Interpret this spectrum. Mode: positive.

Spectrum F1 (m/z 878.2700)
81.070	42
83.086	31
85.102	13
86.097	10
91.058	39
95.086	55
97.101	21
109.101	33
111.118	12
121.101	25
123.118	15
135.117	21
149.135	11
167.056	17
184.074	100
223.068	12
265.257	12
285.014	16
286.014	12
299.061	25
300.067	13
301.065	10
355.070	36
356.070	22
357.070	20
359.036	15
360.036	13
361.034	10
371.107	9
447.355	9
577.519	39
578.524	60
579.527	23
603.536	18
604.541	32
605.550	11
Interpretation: Low-mass fragments fit 123.118 C9H15+, 121.101 C9H13+, 111.118 C8H15+, 97.101 C7H13+, 86.097 C5H12N+, 85.102 C6H13+, 83.086 C6H11+. It comes off at 9.3 min.

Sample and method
MS platform: Q Exactive
Study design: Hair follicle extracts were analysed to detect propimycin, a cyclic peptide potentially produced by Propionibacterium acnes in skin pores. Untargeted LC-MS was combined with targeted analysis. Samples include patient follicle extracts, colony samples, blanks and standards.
Run type: blank
Data set: hair follicles propimycin detection
Accession: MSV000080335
